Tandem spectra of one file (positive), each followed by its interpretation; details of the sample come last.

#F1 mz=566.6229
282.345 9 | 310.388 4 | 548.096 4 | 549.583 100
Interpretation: Tentative composition C38H80NO+. Retention time: 4043 s.

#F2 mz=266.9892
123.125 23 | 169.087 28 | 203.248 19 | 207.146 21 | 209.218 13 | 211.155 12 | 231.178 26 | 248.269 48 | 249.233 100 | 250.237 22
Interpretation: Reads as inorganic or metal-containing ion. This scan alone may not settle the call. Confidence 0.78. Retention time: 4044 s.

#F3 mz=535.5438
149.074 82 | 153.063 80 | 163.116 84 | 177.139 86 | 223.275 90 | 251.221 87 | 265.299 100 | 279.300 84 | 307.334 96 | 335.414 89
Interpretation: Reads as inorganic or metal-containing ion. This scan alone may not settle the call. Confidence 0.78. Retention time: 4046 s.

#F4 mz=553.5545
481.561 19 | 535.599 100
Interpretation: Reads as inorganic or metal-containing ion. This scan alone may not settle the call. Confidence 0.78. Retention time: 4046 s.

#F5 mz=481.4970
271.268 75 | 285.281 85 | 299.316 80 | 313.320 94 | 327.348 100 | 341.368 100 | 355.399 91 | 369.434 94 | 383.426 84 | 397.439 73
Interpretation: Tentative composition C32H65O2+. This scan alone may not settle the call. Much of the strong signal is not assigned to this ion. Retention time: 4046 s.

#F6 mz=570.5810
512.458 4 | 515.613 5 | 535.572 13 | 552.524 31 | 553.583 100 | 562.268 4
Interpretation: Tentative composition C36H76NO3+. This scan alone may not settle the call. Retention time: 4047 s.

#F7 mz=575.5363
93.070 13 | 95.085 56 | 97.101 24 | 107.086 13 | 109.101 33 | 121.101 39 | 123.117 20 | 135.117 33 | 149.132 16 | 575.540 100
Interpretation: Tentative composition C36H72NaO3+. This ion alone may not settle the call. Confidence 0.70. Retention time: 4047 s.
Fragment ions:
  575.540 = C36H72NaO3+ (precursor)
  149.132 = C11H17+
  135.117 = C10H15+
  123.117 = C9H15+
  121.101 = C9H13+
  109.101 = C8H13+
  107.086 = C8H11+
  97.101 = C7H13+
  95.085 = C7H11+
  93.070 = C7H9+

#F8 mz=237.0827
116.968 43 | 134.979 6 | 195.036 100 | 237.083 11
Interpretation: Likely calcium adduct ion: CaC8H21O3S+. Confidence 0.93. Retention time: 4051 s.

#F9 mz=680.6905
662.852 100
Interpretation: Composition C44H90NO3+; not identified further. This scan alone may not settle the call. Much of the strong signal is not assigned to this ion. Retention time: 4054 s.

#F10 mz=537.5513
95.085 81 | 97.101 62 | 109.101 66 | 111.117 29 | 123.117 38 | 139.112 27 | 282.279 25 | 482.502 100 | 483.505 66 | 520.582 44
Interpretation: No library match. No formula scored well. Fragments with one fitting formula: 139.112 C9H15O+, 123.117 C9H15+, 111.117 C8H15+, 109.101 C8H13+, 97.101 C7H13+, 95.085 C7H11+. Retention time: 4054 s.

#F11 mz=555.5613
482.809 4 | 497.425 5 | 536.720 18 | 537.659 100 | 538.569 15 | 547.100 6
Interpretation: Reads as inorganic or metal-containing ion. Confidence 0.65. Retention time: 4056 s.

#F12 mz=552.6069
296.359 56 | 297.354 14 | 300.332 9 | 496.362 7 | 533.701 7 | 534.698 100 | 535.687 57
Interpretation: Reads as inorganic or metal-containing ion. This scan alone may not settle the call. Confidence 0.78. Retention time: 4059 s.

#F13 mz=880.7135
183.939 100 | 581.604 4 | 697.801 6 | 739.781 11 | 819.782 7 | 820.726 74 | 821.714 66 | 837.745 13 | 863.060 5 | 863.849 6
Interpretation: Tentative composition C52H99NO7P+. Retention time: 4061 s.

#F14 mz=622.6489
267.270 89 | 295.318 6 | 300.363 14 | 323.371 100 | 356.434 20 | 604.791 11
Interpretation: Tentative composition C41H84NO2+. This scan alone may not settle the call. Much of the strong signal is not assigned to this ion. Retention time: 4062 s.

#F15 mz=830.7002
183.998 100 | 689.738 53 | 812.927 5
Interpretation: Tentative composition C48H97NO7P+. Much of the strong signal is not assigned to this ion. Retention time: 4065 s.

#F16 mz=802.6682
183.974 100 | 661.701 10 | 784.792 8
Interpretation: Tentative composition C46H93NO7P+. This scan alone may not settle the call. Much of the strong signal is not assigned to this ion. Retention time: 4067 s.

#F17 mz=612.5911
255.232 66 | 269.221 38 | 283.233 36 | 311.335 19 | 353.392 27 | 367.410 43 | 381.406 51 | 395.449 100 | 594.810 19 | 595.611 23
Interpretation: Tentative composition C38H78NO4+. Retention time: 4068 s.

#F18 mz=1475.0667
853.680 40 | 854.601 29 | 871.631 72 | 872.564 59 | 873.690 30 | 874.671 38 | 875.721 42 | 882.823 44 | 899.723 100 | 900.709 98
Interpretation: Tentative composition C81H154NO17P2+. Much of the strong signal is not assigned to this ion. Retention time: 4076 s.

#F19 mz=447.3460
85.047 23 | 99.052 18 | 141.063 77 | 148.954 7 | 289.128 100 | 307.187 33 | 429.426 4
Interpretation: Tentative composition C28H47O4+. This scan alone may not settle the call. Much of the strong signal is not assigned to this ion. Retention time: 4082 s.

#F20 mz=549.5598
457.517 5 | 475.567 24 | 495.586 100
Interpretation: Tentative composition C37H73O2+. This scan alone may not settle the call. Much of the strong signal is not assigned to this ion. Retention time: 4092 s.

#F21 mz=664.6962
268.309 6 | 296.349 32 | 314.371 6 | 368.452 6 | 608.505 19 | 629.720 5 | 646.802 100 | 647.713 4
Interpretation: Composition C44H90NO2+; not identified further. This scan alone may not settle the call. Much of the strong signal is not assigned to this ion. Retention time: 4097 s.

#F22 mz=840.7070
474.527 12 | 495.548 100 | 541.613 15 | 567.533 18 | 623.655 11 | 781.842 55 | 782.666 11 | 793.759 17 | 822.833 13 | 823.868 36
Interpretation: Tentative composition C53H94NO6+. Retention time: 4103 s.

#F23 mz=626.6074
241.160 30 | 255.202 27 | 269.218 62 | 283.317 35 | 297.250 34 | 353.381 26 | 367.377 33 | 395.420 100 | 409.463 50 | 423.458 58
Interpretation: Tentative composition C39H80NO4+. This scan alone may not settle the call. Much of the strong signal is not assigned to this ion. Retention time: 4107 s.

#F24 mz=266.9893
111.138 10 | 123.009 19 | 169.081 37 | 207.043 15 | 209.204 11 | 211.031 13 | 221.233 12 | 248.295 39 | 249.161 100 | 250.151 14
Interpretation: Reads as inorganic or metal-containing ion. This scan alone may not settle the call. Confidence 0.78. Retention time: 4108 s.

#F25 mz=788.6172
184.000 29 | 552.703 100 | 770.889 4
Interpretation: Tentative composition C44H87NO8P+. This scan alone may not settle the call. Much of the strong signal is not assigned to this ion. Retention time: 4112 s.

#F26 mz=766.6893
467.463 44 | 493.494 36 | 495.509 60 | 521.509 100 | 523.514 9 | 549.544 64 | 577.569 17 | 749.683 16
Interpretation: Composition C47H92NO6+; not identified further. This scan alone may not settle the call. Retention time: 4115 s.

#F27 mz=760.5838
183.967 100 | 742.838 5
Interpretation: Composition C42H83NO8P+; not identified further. This scan alone may not settle the call. Much of the strong signal is not assigned to this ion. Retention time: 4121 s.

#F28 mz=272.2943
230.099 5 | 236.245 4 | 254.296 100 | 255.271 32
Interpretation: Tentative composition C17H38NO+. This scan alone may not settle the call. Much of the strong signal is not assigned to this ion. Retention time: 4124 s.

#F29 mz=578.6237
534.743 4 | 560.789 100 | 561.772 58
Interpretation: Composition C39H80NO+; not identified further. This scan alone may not settle the call. Retention time: 4130 s.

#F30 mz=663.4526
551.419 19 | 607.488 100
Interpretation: Composition C42H64O4P+; not identified further. This scan alone may not settle the call. Much of the strong signal is not assigned to this ion. Retention time: 4131 s.

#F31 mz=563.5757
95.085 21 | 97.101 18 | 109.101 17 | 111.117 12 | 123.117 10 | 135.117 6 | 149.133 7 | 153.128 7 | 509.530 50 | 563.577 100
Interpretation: Tentative composition C38H75O2+. This scan alone may not settle the call. Confidence 0.79. Retention time: 4133 s.
Fragment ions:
  563.577 = C38H75O2+ (precursor)
  509.530 = C34H69O2+ loss of C4H6
  153.128 = C10H17O+
  149.133 = C11H17+
  135.117 = C10H15+
  123.117 = C9H15+
  111.117 = C8H15+
  109.101 = C8H13+
  97.101 = C7H13+
  95.085 = C7H11+

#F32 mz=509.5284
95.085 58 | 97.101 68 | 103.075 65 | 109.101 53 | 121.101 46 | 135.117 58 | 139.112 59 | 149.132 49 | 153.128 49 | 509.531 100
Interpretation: Tentatively Methyl Tritriacontanoate, CCCCCCCCCCCCCCCCCCCCCCCCCCCCCCCCC(=O)OC or a related isomer (C34H68O2, [M+H]+). Likely class: Fatty Acyls. Confidence 0.51. Retention time: 4134 s.
Fragment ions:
  509.531 = C34H69O2+ (precursor)
  153.128 = C10H17O+
  149.132 = C11H17+
  139.112 = C9H15O+
  135.117 = C10H15+
  121.101 = C9H13+
  109.101 = C8H13+
  103.075 = C5H11O2+
  97.101 = C7H13+
  95.085 = C7H11+
Structure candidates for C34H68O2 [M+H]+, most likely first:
  Methyl Tritriacontanoate, CCCCCCCCCCCCCCCCCCCCCCCCCCCCCCCCC(=O)OC (14%)
  decyl tetracosanoate, CCCCCCCCCCCCCCCCCCCCCCCC(=O)OCCCCCCCCCC (8%)
  octyl hexacosanoate, CCCCCCCCCCCCCCCCCCCCCCCCCC(=O)OCCCCCCCC (6%)
  something else (72%)

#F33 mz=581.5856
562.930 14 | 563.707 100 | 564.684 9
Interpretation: Reads as inorganic or metal-containing ion. Confidence 0.65. Retention time: 4135 s.

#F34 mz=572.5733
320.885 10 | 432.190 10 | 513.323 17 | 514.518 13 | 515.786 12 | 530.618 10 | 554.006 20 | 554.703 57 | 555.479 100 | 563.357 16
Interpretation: Tentative composition C37H75NNaO+. This ion alone may not settle the call. Retention time: 4138 s.

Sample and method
Sample origin: Homo sapiens
Instrument: LTQ Orbitrap Velos
Study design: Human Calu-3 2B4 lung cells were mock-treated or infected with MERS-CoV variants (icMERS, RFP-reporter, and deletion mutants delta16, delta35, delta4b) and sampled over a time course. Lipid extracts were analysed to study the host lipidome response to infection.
Treatment: icMERS-CoV infection
Method: lipidomics, positive mode
Time: 12 hours
Material: Calu-3 2B4 cells
Project: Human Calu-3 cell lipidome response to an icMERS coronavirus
